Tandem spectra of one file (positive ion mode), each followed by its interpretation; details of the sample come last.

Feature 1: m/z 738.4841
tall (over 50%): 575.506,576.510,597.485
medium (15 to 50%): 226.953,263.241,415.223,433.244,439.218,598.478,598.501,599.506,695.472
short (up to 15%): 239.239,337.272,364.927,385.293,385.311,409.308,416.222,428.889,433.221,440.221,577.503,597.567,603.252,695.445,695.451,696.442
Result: Mass differences fit HNCO to 695.472. Tentative formulas, best first: C40H68NO11+ (score 0.19, explains 92%). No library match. Eluted at 2.3 min.

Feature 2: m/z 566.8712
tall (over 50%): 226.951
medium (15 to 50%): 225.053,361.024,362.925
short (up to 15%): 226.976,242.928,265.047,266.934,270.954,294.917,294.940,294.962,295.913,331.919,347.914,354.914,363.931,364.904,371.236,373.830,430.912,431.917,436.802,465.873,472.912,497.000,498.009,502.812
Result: Likely inorganic or metal-containing ion. Eluted at 9.4 min.

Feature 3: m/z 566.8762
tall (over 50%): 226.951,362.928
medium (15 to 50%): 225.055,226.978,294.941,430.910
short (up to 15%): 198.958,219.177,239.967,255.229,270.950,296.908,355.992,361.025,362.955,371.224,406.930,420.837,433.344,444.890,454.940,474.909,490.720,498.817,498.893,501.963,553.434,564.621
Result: Likely inorganic or metal-containing ion. This scan alone may not settle the call. Eluted at 9.6 min.

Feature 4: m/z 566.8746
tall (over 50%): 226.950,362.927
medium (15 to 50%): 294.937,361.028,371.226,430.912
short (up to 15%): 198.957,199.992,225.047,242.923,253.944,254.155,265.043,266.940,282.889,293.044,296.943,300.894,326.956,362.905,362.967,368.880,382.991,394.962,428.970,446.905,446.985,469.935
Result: Likely inorganic or metal-containing ion. This scan alone may not settle the call. Eluted at 10.2 min.

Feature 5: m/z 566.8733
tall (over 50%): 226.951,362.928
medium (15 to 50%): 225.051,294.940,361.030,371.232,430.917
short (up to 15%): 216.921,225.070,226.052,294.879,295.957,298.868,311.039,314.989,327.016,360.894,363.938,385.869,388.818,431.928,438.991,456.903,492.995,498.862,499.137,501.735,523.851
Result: Likely inorganic or metal-containing ion. Eluted at 10.3 min.

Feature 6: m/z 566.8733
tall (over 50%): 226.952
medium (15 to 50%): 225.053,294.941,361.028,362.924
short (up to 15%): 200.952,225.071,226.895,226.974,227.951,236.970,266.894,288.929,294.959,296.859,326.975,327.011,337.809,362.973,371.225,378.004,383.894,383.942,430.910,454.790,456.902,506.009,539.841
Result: Likely inorganic or metal-containing ion. This scan alone may not settle the call. Eluted at 10.6 min.

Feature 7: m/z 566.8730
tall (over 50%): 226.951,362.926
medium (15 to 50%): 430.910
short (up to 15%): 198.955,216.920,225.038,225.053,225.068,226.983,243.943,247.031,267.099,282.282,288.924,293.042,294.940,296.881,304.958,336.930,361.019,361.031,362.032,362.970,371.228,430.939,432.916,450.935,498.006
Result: Likely inorganic or metal-containing ion. This scan alone may not settle the call. Eluted at 11.7 min.

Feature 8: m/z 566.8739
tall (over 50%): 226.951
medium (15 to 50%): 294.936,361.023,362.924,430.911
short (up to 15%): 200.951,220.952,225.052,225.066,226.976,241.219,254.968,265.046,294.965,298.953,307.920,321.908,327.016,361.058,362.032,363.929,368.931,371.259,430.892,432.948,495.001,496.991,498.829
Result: Likely inorganic or metal-containing ion. Eluted at 12.1 min.

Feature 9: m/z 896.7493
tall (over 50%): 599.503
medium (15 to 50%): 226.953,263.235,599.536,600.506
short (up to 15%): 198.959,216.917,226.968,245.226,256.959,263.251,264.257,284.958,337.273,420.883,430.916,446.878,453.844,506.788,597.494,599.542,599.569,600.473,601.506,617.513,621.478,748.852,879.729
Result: Best ion formula, uncertain: C56H98NO7+. This scan alone may not settle the call. Eluted at 12.7 min.
Peak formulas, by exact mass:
  601.506: C35H69O7+
  599.542: C40H71O3+
  599.536: C40H71O3+
  599.503: C39H67O4+
  263.235: C18H31O+
  245.226: C18H29+

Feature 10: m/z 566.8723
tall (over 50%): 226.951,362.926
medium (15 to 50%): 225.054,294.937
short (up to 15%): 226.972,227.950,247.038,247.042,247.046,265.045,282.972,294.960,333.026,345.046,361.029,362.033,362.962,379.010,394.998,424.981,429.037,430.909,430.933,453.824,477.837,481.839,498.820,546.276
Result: Likely inorganic or metal-containing ion. Eluted at 12.7 min.

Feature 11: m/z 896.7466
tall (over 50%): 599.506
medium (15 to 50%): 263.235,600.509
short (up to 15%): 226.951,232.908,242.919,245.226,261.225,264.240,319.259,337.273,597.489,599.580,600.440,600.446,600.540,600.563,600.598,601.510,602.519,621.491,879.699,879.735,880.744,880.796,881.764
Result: Best ion formula, uncertain: C56H98NO7+. Eluted at 12.8 min.
Peak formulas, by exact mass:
  600.540: C39H70NO3+
  599.506: C39H67O4+
  337.273: C21H37O3+
  263.235: C18H31O+
  245.226: C18H29+

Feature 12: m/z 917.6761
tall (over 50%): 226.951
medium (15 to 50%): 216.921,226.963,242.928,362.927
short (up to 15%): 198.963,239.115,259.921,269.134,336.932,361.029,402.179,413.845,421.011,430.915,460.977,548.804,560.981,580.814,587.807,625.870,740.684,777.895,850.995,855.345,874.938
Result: Best ion formula, uncertain: C56H94KO7+. This ion alone may not settle the call. Eluted at 12.8 min.

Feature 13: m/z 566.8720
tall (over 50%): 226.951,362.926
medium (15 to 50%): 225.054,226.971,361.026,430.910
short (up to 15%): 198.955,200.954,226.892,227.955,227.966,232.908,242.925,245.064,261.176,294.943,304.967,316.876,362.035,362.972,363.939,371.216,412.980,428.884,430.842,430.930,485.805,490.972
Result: Likely inorganic or metal-containing ion. Eluted at 12.8 min.

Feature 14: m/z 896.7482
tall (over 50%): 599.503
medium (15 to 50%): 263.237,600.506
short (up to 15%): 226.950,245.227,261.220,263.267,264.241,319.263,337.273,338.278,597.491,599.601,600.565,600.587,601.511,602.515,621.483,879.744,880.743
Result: Best ion formula, uncertain: C56H98NO7+. This scan alone may not settle the call. Eluted at 12.8 min.
Peak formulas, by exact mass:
  599.503: C39H67O4+
  337.273: C21H37O3+
  263.237: C18H31O+
  245.227: C18H29+

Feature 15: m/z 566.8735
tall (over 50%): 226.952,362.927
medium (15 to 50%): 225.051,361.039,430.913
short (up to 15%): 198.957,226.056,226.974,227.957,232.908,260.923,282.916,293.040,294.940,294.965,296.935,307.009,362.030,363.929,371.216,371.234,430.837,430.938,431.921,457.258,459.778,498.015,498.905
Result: Likely inorganic or metal-containing ion. Eluted at 13.6 min.

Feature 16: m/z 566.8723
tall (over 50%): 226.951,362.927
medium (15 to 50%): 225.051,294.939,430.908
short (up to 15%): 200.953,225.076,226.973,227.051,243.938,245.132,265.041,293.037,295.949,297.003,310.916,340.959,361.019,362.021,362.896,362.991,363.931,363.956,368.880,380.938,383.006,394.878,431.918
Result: Likely inorganic or metal-containing ion. Eluted at 13.7 min.

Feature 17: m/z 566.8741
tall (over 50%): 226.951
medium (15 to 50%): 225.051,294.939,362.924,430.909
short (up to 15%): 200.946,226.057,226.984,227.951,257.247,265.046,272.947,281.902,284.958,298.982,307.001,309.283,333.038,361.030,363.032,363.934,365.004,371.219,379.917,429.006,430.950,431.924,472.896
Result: Likely inorganic or metal-containing ion. Eluted at 14.1 min.

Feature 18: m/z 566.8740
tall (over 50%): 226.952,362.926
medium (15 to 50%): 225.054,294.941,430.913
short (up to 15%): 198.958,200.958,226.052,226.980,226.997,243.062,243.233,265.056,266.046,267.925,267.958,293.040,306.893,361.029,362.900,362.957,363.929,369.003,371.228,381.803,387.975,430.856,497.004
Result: Likely inorganic or metal-containing ion. Eluted at 14.4 min.

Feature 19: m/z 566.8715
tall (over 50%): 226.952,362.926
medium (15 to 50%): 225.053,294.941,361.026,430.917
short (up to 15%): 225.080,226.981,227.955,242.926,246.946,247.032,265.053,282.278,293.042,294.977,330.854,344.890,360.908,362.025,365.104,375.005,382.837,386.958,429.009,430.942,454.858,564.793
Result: Likely inorganic or metal-containing ion. Eluted at 14.8 min.
